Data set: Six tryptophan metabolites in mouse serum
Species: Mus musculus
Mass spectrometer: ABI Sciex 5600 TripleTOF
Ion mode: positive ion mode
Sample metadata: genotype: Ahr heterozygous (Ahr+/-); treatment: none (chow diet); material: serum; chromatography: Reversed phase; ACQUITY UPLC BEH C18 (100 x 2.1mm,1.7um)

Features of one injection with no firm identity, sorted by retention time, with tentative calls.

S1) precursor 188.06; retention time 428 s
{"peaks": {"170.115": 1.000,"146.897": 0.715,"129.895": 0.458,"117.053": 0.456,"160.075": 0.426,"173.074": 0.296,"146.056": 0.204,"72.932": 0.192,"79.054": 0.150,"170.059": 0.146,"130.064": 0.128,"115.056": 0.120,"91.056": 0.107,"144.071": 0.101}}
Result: Reads as inorganic or metal-containing ion. This scan alone may not settle the call.

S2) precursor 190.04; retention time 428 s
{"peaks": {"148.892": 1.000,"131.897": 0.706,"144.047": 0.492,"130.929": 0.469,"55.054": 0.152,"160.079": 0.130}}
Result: Reads as inorganic or metal-containing ion. This scan alone may not settle the call.

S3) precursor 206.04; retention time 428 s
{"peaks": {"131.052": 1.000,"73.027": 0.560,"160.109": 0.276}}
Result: Reads as inorganic or metal-containing ion. This scan alone may not settle the call.

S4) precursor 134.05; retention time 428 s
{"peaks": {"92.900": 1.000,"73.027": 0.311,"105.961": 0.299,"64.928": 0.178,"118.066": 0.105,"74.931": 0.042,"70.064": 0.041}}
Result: Reads as inorganic or metal-containing ion. This scan alone may not settle the call.

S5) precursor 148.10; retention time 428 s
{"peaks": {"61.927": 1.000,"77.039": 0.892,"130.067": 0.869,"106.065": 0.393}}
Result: Reads as inorganic or metal-containing ion. This scan alone may not settle the call.

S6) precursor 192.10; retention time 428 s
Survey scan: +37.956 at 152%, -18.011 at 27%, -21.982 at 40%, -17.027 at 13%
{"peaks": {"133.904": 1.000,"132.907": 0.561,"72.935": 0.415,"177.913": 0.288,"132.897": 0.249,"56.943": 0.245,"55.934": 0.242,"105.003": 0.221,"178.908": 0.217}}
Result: Reads as inorganic or metal-containing ion.

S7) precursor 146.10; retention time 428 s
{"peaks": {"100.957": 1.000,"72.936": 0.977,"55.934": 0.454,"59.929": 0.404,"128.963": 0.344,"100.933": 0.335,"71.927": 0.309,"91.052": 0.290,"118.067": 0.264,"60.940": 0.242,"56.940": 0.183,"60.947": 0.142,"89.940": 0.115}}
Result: Reads as inorganic or metal-containing ion.

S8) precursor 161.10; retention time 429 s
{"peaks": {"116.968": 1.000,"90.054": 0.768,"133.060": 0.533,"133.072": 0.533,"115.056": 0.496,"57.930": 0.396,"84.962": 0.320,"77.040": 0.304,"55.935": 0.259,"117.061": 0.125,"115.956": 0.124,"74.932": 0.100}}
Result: Reads as inorganic or metal-containing ion. This scan alone may not settle the call.
